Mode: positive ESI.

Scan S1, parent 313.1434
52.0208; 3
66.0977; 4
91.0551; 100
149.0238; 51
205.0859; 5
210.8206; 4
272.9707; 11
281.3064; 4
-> Low-mass fragments fit 91.0551 C7H7+. Possible markers: 91.0551 (benzyl or tropylium). Elutes at 1.0 min.

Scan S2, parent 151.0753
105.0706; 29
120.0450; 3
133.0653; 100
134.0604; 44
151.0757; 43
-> Low-mass fragments fit 105.0706 C8H9+. Elutes at 2.5 min.

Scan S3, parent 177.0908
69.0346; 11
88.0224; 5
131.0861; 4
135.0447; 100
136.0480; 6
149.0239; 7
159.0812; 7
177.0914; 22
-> Low-mass fragments fit 69.0346 C4H5O+. Elutes at 2.5 min.

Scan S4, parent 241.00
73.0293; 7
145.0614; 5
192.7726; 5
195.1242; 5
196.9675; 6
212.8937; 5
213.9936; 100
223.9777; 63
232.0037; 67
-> Unknown. Elutes at 0.2 min.

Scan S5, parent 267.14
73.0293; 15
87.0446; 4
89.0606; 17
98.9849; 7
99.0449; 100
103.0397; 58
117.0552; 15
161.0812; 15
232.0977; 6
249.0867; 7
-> Low-mass fragments fit 103.0397 C4H7O3+, 89.0606 C4H9O2+, 73.0293 C3H5O2+. Possible markers: 89.0606 (polyethylene glycol unit). Elutes at 3.3 min.

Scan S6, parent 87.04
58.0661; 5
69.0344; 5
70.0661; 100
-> Unassigned. Elutes at 2.2 min.

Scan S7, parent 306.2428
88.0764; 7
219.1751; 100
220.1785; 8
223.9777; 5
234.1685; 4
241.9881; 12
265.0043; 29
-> Low-mass fragments fit 88.0764 C4H10NO+. Elutes at 0.7 min.

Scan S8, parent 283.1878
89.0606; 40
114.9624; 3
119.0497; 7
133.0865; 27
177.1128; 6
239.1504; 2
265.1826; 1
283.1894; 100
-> Low-mass fragments fit 89.0606 C4H9O2+. Possible markers: 89.0606 (polyethylene glycol unit). Elutes at 2.0 min.

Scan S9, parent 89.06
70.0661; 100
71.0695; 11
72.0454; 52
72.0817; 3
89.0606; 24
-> Unknown. Elutes at 2.1 min.

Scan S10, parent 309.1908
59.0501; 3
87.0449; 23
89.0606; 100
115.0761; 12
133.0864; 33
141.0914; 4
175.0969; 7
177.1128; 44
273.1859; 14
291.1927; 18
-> Low-mass fragments fit 115.0761 C6H11O2+, 89.0606 C4H9O2+, 87.0449 C4H7O2+. Possible markers: 89.0606 (polyethylene glycol unit). Elutes at 2.1 min.

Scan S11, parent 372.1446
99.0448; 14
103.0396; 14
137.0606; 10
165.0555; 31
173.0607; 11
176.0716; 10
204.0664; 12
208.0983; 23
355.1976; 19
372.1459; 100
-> Low-mass fragments fit 103.0396 C4H7O3+, 99.0448 C5H7O2+. Elutes at 2.7 min.

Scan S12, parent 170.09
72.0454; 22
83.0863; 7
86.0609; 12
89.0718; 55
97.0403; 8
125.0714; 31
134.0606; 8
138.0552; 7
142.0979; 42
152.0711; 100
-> Low-mass fragments fit 89.0718 C3H9N2O+, 86.0609 C4H8NO+, 72.0454 C3H6NO+. Elutes at 3.0 min.

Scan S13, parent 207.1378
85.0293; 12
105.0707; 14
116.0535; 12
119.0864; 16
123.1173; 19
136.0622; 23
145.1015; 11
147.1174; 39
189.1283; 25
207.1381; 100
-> Low-mass fragments fit 147.1174 C11H15+, 145.1015 C11H13+, 123.1173 C9H15+, 119.0864 C9H11+, 105.0707 C8H9+, 85.0293 C4H5O2+. Elutes at 2.6 min.

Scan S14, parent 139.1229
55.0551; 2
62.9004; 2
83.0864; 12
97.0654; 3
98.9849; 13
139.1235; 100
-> Low-mass fragments fit 83.0864 C6H11+, 55.0551 C4H7+. Elutes at 0.6 min.

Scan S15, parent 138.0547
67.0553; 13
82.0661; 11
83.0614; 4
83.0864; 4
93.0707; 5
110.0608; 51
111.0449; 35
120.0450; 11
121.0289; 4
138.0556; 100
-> Low-mass fragments fit 111.0449 C6H7O2+, 110.0608 C6H8NO+, 82.0661 C5H8N+, 67.0553 C5H7+. Elutes at 2.7 min.

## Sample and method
Organism or sample type: Geodermatophilaceae_bacterium
Instrument: Q Exactive
Preparation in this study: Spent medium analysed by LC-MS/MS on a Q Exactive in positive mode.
Material: spent medium
Method: Q Exactive, positive mode, LC-MS/MS
Treatment: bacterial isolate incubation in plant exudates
Strain: URHA0031
Project: Avena isolates exudates uptake
Keywords: Avena, isolates, exudates, uptake
